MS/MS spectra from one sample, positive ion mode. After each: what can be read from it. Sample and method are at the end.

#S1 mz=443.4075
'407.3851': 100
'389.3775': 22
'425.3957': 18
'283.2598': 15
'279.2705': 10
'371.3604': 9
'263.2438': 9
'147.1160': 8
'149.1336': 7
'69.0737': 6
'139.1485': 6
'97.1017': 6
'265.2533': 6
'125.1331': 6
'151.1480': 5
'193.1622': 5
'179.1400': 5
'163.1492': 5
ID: Ion formula probably C27H55O4+. This scan alone may not settle the call. Elutes at 3.0 min.

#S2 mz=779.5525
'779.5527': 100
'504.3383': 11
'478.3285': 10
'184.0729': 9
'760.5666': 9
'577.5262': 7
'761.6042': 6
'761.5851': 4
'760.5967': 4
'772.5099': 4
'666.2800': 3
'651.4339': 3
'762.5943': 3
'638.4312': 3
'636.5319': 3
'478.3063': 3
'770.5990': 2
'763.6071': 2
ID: Ion formula probably C40H80N2O10P+. Elutes at 6.7 min.

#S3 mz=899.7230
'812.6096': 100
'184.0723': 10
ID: Ion formula probably C51H100N2O8P+. This scan alone may not settle the call. Elutes at 7.1 min.

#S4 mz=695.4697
'219.1738': 100 "C15H23O+"
'597.4254': 21 "C36H57N2O5+ (C4H6N2O lost)"
'678.4363': 8
'678.4653': 7
'635.4518': 7 "C38H59N4O4+ (C2H4O2 lost)"
'633.4062': 7
'580.5320': 6
'635.3806': 5
'242.1150': 5
'678.5193': 4
'635.4792': 4
'599.4290': 4
'635.3575': 3
'635.3219': 3
'622.3819': 3
'593.1722': 3
'547.3062': 3
'580.5513': 3
ID: Ion formula probably C40H63N4O6+. Elutes at 4.1 min.
Candidates for C40H62N4O6 [M+H]+, with the chance of each: CC(C)(C)c1cc(CCC(=O)NCCNC(=O)C(=O)NCCNC(=O)CCc2cc(C(C)(C)C)c(O)c(C(C)(C)C)c2)cc(C(C)(C)C)c1O (0.12); something else (0.88)

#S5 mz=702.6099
'381.3502': 100 "C28H45+"
'383.3669': 67 "C28H47+"
'369.3532': 40 "C27H45+"
'702.6108': 39 "C48H80NO2+ (precursor)"
'297.2597': 14 "C22H33+"
'255.2150': 8
'355.0710': 8
'341.0173': 7
'267.0080': 6
'161.1337': 6
'175.1487': 5 "C13H19+"
'135.1190': 5
'147.1145': 5
'685.5863': 5
'215.1772': 4
'283.2449': 4
'429.0840': 4
'165.1614': 4
ID: [M+NH4]+ of C48H76O2; probably SE 28:2/20:4, CCC=CCC=CCC=CCC=CCCCCCCC(=O)OC1CCC2(C)C(=CCC3C2CCC2(C)C(C(C)C=CC(C)C(C)C)CCC32)C1 or a near isomer. Likely class: Steroids and steroid derivatives. Elutes at 10.6 min.
Candidates for C48H76O2 [M+NH4]+, with the chance of each: SE 28:2/20:4, CCC=CCC=CCC=CCC=CCCCCCCC(=O)OC1CCC2(C)C(=CCC3C2CCC2(C)C(C(C)C=CC(C)C(C)C)CCC32)C1 (0.71); CCC=CCC=CCC=CCC=CCCCCCC(=O)OC1CCC2(C)C(=CCC3C2CCC2(C)C(C(C)C=CC(CC)C(C)C)CCC32)C1 (0.03); something else (0.26)

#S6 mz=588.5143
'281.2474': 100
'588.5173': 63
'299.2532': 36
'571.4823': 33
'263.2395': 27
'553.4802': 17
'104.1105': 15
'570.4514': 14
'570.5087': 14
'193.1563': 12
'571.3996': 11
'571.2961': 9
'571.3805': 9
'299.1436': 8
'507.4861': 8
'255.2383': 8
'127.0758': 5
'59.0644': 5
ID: Ion formula probably C34H70NO6+. This scan alone may not settle the call. Elutes at 3.3 min.

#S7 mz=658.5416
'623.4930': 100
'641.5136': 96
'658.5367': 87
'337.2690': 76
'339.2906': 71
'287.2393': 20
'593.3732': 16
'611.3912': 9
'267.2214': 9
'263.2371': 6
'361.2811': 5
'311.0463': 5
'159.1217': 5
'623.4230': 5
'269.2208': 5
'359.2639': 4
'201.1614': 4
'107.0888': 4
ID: Ion formula C41H72NO5+; adduct and structure open. Elutes at 7.4 min.

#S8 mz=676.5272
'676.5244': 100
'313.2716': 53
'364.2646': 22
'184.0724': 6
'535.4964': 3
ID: Ion formula C37H75NO7P+; adduct and structure open. This scan alone may not settle the call. Elutes at 7.1 min.

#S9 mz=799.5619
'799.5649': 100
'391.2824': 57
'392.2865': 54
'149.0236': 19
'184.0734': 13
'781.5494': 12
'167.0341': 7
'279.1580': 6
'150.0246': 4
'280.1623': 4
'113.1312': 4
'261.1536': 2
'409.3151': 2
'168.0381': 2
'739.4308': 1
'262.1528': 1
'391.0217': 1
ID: A weak lead: PC 36:4;O, C44H80NO9P, [M+H]+. What was isolated is the M+1 isotope of that ion. Elutes at 4.6 min.

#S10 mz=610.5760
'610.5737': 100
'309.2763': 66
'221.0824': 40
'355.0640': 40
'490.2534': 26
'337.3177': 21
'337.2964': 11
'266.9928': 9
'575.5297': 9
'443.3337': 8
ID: Ion formula probably C38H76NO4+. Elutes at 9.5 min.

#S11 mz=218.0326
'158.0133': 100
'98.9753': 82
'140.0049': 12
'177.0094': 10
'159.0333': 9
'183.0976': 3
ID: Probably not a sample metabolite as such: calcium adduct ion, CaC6H12NO5+. Elutes at 11.6 min.

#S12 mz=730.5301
'589.5125': 100
'184.0731': 10 "C5H15NO4P+"
ID: Ion formula probably C40H77NO8P+. Elutes at 6.7 min.

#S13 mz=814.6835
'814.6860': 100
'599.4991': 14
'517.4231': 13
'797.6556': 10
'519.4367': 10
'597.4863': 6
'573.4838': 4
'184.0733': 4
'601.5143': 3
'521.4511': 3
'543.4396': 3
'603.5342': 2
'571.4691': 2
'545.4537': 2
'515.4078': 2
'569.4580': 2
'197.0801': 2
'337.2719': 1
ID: Ion formula C51H92NO6+; adduct and structure open. Elutes at 9.6 min.

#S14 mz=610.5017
'593.4727': 100
'575.4644': 83 "C36H63O5+ (H2O + NH3 lost)"
'279.2305': 61 "C18H31O2+"
'355.0643': 46
'297.2446': 37 "C21H31N+•"
'557.4519': 36
'610.4999': 30 "C36H68NO6+ (precursor)"
'547.4694': 27 "C35H63O4+ (CH5NO2 lost)"
'417.3789': 27
'593.3691': 26
'593.4235': 26
'261.2218': 22 "C18H29O+"
'575.5114': 22
'266.1709': 19
'403.3589': 17 "C27H47O2+"
'417.3561': 16 "C24H49O5+ (C12H19NO lost)"
'277.2113': 15
'467.3288': 15
ID: Ion formula probably C36H68NO6+. Elutes at 3.3 min.

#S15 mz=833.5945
'184.0745': 100
'612.6085': 47 "C42H78NO+"
'264.2695': 33 "C18H34N+"
'362.2799': 33 "C19H41NO3P+"
'692.5948': 32 "C39H83NO6P+ (C5H3NO4 lost)"
'803.6179': 22
'613.6098': 19
'630.5949': 17 "C38H81NO3P+"
'816.6894': 16
'654.6423': 15 "C41H84NO4+ (C3H2NO6P lost)"
'631.6258': 14
'282.0496': 13
'830.4722': 13
'816.7055': 13
'815.6975': 13
'792.6881': 10
'613.6290': 8 "C43H81O+"
'612.6436': 8 "C43H82N+"
ID: Ion formula probably C44H86N2O10P+. Elutes at 7.9 min.

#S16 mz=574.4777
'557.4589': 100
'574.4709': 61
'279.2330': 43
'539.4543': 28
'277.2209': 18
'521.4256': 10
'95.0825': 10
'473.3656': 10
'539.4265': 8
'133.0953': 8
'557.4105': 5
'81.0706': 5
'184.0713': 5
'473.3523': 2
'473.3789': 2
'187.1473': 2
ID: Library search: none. Formula candidates: C36H64NO4+ (52% of fragment height). Elutes at 3.6 min.

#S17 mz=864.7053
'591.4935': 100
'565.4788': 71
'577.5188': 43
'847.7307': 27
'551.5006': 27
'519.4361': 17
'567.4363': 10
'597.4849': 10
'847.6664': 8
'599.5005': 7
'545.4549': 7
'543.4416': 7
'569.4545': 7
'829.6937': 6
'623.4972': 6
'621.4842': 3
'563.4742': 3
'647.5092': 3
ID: Ion formula C55H94NO6+; adduct and structure open. Elutes at 9.6 min.

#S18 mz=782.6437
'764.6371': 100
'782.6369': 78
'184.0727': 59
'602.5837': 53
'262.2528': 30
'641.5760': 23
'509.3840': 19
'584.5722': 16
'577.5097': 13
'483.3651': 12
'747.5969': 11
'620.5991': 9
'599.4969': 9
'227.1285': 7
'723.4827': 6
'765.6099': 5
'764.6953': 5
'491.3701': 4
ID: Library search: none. Formula: undetermined. Losses from the precursor: H2O to 764.6371, C6H12O6 to 602.5837. Elutes at 7.6 min.

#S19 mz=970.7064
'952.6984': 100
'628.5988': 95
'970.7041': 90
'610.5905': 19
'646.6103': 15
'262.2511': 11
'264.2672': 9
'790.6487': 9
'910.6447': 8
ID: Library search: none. Formula: undetermined. Losses from the precursor: H2O to 952.6984, C12H20O10 to 646.6103. Elutes at 7.3 min.

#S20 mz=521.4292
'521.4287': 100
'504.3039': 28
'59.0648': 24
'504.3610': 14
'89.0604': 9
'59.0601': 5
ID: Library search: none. Formula: undetermined. Low-mass fragments fit 89.0604 C4H9O2+, 59.0601 C2H7N2+. Commonly read as 89.0604 (polyethylene glycol unit), though other structures fit. Elutes at 5.1 min.

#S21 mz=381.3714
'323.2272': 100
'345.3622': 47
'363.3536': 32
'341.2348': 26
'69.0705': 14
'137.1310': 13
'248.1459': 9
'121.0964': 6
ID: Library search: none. Formula: undetermined. Low-mass fragments fit 121.0964 C4H13N2O2+, 69.0705 C5H9+. Elutes at 3.2 min.

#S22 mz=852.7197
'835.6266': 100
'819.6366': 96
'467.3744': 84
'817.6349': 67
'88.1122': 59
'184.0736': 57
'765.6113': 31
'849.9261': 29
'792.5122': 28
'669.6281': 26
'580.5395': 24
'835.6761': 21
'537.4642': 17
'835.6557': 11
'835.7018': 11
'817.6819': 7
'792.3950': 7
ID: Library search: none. Formula: undetermined. Losses from the precursor: NH3 to 835.7018. Low-mass fragments fit 88.1122 C5H14N+. Elutes at 9.2 min.

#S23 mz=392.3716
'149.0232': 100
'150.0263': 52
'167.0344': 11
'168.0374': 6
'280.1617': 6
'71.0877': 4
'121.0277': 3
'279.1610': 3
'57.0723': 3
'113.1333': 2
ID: Ion formula probably C22H50NO4+. The call may need more than this one scan. Elutes at 3.8 min.

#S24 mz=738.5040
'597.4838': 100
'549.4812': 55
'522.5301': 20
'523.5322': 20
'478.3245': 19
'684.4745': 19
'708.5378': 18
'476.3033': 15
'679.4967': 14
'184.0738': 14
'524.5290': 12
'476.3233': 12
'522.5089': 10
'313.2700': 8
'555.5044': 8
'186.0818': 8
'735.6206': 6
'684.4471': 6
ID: Ion formula probably C41H73NO8P+. Elutes at 6.1 min.

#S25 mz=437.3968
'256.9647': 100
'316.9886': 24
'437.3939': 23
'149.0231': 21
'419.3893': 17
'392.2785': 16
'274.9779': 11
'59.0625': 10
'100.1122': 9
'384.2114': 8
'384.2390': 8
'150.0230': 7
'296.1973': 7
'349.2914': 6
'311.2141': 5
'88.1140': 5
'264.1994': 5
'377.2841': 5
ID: Ion formula probably C28H53O3+. Another ion of the same compound would help confirm this. Elutes at 4.6 min.

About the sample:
Organism: Homo sapiens
Run details: clinical group: control; material: plasma
Study: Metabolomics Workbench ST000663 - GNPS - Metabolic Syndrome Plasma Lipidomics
